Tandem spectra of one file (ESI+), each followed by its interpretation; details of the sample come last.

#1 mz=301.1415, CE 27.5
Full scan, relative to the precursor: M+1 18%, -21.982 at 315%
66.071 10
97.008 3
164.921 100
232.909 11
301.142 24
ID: Composition C16H22NaO4+; not identified further. Another ion of the same compound would help confirm this. Much of the strong signal is not assigned to this ion. Retention 435 s.

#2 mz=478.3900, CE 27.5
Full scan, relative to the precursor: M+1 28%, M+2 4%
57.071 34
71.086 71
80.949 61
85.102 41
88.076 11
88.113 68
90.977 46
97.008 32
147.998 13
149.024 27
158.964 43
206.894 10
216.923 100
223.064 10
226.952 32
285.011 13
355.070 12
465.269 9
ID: Ion formula probably C29H52NO4+. A better scan would help confirm this. Much of the strong signal is not assigned to this ion. Retention 435 s.

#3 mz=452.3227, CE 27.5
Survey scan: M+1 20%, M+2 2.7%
57.071 11 C4H9+ (*CCCC)
89.060 100 C4H9O2+
97.008 10
101.097 9 C6H13O+ (*CCOCCCC)
107.071 18 C4H11O3+
133.086 62 C6H13O3+
145.123 73 C8H17O2+ (*CCOCCOCCCC)
149.118 18 C7H17O3+
155.071 69 C8H11O3+
157.086 12 C8H13O3+
163.133 94 C8H19O3+ (*OCCOCCOCCCC)
173.082 12 C8H13O4+
217.107 25 C10H17O5+
239.150 28 C10H23O6+
248.882 8
255.160 23
261.133 12
317.197 36
ID: Likely Bis[2-(2-butoxyethoxy)ethyl] hexandioate, CCCCOCCOCCOC(=O)CCCCC(=O)OCCOCCOCCCC (C22H42O8, [M+NH4]+). Retention 435 s.
Possible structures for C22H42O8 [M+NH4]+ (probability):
- Bis[2-(2-butoxyethoxy)ethyl] hexandioate, CCCCOCCOCCOC(=O)CCCCC(=O)OCCOCCOCCCC, p=71%
- none of these, p=29%

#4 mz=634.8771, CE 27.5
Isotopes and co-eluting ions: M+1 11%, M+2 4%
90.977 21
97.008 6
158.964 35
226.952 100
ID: Likely inorganic or metal-containing ion. Retention 436 s.

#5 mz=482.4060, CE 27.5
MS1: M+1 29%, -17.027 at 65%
66.051 6
66.053 46
82.946 5
89.060 83
90.977 12
97.006 14
107.071 7 C4H11O3+
133.086 100
149.118 17 C7H17O3+
177.113 19
195.123 6 C8H19O5+
218.920 8
220.935 8
239.149 7 C10H23O6+
239.923 4
283.176 27 C12H27O7+
288.923 7
441.300 7
ID: Likely formula C25H52O7 ([M+NH4]+, ion C25H56NO7+). Likely class: Organooxygen compounds. Retention 436 s.
Possible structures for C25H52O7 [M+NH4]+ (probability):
- CCCCCCCCCCCCCOCCOCCOCCOCCOCCOCCO, p=27%
- CCCCCCCCCCCC(C)OCCOCCOCCOCCOCCOCCO (in silico), p=8%
- none of these, p=65%

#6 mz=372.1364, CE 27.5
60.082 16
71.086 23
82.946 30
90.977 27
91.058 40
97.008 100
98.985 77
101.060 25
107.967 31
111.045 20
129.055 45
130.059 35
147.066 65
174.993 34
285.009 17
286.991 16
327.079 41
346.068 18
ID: Mass differences fit C2H7N to 327.079. Fragments with one fitting formula: 147.066 C6H11O4+, 129.055 C6H9O3+, 101.060 C5H9O2+. Formula candidates: C20H23NO4P+, score 0.43. The spectrum may be mixed. Retention 436 s.

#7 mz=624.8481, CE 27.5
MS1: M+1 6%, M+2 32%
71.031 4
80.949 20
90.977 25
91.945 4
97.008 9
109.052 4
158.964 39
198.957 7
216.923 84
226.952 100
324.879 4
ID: Likely inorganic or metal-containing ion. Retention 436 s.

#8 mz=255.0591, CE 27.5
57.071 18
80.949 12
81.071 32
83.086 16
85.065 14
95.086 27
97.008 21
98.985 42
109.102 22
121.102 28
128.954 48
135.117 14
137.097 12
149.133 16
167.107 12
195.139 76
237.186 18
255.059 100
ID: Not annotated. The spectrum may be mixed. Retention 436 s.

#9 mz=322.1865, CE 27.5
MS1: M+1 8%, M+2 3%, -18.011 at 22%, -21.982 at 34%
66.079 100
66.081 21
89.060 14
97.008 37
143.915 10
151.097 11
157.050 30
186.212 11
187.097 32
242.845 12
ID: Fragments with one fitting formula: 151.097 C6H15O4+, 89.060 C4H9O2+. Retention 437 s.

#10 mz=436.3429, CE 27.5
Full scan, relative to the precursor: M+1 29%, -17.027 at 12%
57.071 16 C4H9+
71.086 28 C5H11+
96.922 4
113.133 4 C8H17+
149.024 100 C8H5O3+
164.921 21
167.034 31 C8H7O4+
191.071 13 C11H11O3+
209.081 18 C11H13O4+
232.908 38
300.896 8
ID: [M+NH4]+ of C26H42O4; a weak lead is Diisononyl phthalate, CC(C)CCCCCCOC(=O)c1ccccc1C(=O)OCCCCCCC(C)C or something close to it. Retention 437 s.
Possible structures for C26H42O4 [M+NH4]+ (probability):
- Diisononyl phthalate, CC(C)CCCCCCOC(=O)c1ccccc1C(=O)OCCCCCCC(C)C, p=27%
- 3-O-pentadecyl 1-O-propyl benzene-1,3-dicarboxylate, CCCCCCCCCCCCCCCOC(=O)c1cccc(C(=O)OCCC)c1, p=3%
- Dinonyl phthalate, CCCCCCCCCOC(=O)c1ccccc1C(=O)OCCCCCCCCC, p=3%
- Octyl decyl phthalate, CCCCCCCCCCOC(=O)c1ccccc1C(=O)OCCCCCCCC, p=3%
- none of these, p=64%

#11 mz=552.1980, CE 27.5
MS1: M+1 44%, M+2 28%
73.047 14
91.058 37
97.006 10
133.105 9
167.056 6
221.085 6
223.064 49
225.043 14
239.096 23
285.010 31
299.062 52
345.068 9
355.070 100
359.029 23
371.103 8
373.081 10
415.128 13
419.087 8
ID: Likely siloxane background ion. Retention 438 s.

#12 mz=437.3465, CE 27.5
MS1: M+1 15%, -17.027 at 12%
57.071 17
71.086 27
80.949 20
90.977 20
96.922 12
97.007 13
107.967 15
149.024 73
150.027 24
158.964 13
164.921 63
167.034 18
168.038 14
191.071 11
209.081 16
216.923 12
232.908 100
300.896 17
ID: Composition C26H46NO4+; not identified further. What was isolated is the M+1 isotope of that ion. Retention 438 s.

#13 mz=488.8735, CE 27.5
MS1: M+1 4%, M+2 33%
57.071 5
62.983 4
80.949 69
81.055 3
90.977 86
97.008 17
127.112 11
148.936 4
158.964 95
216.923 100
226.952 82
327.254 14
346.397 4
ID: Likely inorganic or metal-containing ion. Retention 439 s.

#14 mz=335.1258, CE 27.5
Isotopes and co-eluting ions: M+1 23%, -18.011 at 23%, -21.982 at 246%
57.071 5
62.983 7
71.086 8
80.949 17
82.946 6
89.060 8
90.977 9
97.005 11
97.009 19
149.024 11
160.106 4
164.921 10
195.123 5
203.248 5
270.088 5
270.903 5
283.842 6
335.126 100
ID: Composition C19H20NaO4+; not identified further. Another ion of the same compound would help confirm this. Retention 439 s.

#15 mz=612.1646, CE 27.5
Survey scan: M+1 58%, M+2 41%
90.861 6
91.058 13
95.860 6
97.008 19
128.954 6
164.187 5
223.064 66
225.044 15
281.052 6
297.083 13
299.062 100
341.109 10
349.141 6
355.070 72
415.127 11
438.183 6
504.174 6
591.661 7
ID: Likely siloxane background ion. Retention 439 s.

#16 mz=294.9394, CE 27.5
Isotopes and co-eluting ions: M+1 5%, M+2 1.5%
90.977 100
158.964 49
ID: Likely inorganic or metal-containing ion. Retention 441 s.

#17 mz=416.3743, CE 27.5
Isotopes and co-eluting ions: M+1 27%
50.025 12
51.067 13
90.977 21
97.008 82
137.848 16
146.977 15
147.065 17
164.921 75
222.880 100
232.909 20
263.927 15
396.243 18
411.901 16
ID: Ion formula probably C24H50NO4+. A better scan would help confirm this. Much of the strong signal is not assigned to this ion. Retention 441 s.

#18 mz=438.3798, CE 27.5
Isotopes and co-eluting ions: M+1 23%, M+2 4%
65.972 45
65.974 8
71.086 6 C5H11+
80.949 8
89.060 84
90.977 12
97.008 16
98.920 6
107.071 6 C4H11O3+
133.086 100
149.024 9
149.118 14 C7H17O3+
151.097 6 C6H15O4+
158.964 6
177.113 14
195.123 9 C8H19O5+
216.924 7
239.149 55 C10H23O6+
ID: Likely formula C23H48O6 ([M+NH4]+, ion C23H52NO6+). Retention 441 s.
Possible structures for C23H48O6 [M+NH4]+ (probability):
- 2-[2-[2-[2-(2-tridecoxyethoxy)ethoxy]ethoxy]ethoxy]ethanol, CCCCCCCCCCCCCOCCOCCOCCOCCOCCO, p=20%
- CCCCCCCCCCCC(C)OCCOCCOCCOCCOCCO (in silico), p=8%
- none of these, p=72%

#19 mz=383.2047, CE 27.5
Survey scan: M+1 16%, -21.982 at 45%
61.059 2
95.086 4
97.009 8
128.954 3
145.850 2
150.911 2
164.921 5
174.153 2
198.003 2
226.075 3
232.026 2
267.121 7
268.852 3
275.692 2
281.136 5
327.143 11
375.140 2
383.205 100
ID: Likely Tributyl citrate, CCCCOC(=O)CC(O)(CC(=O)OCCCC)C(=O)OCCCC (C18H32O7, [M+Na]+). Retention 442 s.

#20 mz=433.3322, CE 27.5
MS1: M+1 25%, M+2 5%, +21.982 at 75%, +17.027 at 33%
57.071 47 C4H9+
70.908 7
71.086 100 C5H11+
76.062 7
85.102 71 C6H13+
89.060 6
90.977 17
97.007 23
149.024 55 C8H5O3+
168.011 6
209.081 11 C11H13O4+
236.023 6
247.020 6
306.852 10
433.331 29 C27H45O4+ (precursor)
ID: Likely formula C27H44O4 ([M+H]+, ion C27H45O4+). Retention 442 s.
Possible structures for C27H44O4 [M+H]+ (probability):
- CC(C)CCCCCCCOC(=O)c1ccccc1C(=O)OCCCCCCC(C)C, p=14%
- 2-O-decyl 1-O-nonyl benzene-1,2-dicarboxylate, CCCCCCCCCCOC(=O)c1ccccc1C(=O)OCCCCCCCCC, p=9%
- none of these, p=77%

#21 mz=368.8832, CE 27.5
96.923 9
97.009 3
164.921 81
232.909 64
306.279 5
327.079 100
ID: Likely inorganic or metal-containing ion. The spectrum may be mixed. Retention 442 s.

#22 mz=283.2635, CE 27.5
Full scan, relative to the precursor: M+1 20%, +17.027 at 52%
57.071 15 C4H9+
69.071 20 C5H9+
71.086 10 C5H11+
81.071 36 C6H9+
83.086 23 C6H11+
85.065 10 C5H9O+
89.060 26
95.086 44 C7H11+
97.007 18
97.102 13 C7H13+
109.102 31 C8H13+
121.102 14 C9H13+
123.117 18 C9H15+
135.117 18 C10H15+
147.999 13
149.133 14 C11H17+
164.921 27
283.264 100 C18H35O2+ (precursor)
ID: Likely formula C18H34O2 ([M+H]+, ion C18H35O2+). Retention 442 s.

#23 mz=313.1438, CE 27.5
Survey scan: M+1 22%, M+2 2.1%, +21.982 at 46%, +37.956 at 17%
57.071 3
91.055 100 C7H7+
149.024 28 C8H5O3+
159.021 8
191.071 4 C11H11O3+
209.081 6 C11H13O4+
215.084 7
ID: Likely Benzyl butyl phthalate, CCCCOC(=O)c1ccccc1C(=O)OCc1ccccc1 or a close isomer (C19H20O4, [M+H]+). Likely class: Benzene and substituted derivatives. Retention 443 s.
Possible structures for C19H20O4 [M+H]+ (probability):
- Benzyl butyl phthalate, CCCCOC(=O)c1ccccc1C(=O)OCc1ccccc1, p=83%
- none of these, p=17%

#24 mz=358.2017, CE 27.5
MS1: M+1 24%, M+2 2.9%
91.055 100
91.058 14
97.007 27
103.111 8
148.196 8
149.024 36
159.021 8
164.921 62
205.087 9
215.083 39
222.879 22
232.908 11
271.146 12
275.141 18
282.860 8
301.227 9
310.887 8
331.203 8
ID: Ion formula probably C21H28NO4+. This spectrum alone may not be enough to confirm it. Much of the strong signal is not assigned to this ion. Retention 443 s.

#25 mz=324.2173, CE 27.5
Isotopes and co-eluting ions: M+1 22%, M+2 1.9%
54.074 6
57.071 14 C4H9+
80.894 7
87.045 8 C4H7O2+
89.060 7
97.008 30
101.060 7 C5H9O2+
101.886 6
120.004 10
128.954 7
149.024 100 C8H5O3+
164.920 7
180.896 8
191.071 14
194.149 7
209.081 17 C11H13O4+
244.241 6
308.137 6
ID: Likely formula C18H26O4 ([M+NH4]+, ion C18H30NO4+). A better scan would help confirm this. Retention 443 s.

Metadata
Source: Homo sapiens
Mass spectrometer: Thermo Q Exactive Orbitrap
Method: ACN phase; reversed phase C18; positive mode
Material: Adipocyte spheroids
Treatment: adipogenic differentiation cocktail
Strain: TERT-hWA
Time: day 19
Extract: ACN phase
Data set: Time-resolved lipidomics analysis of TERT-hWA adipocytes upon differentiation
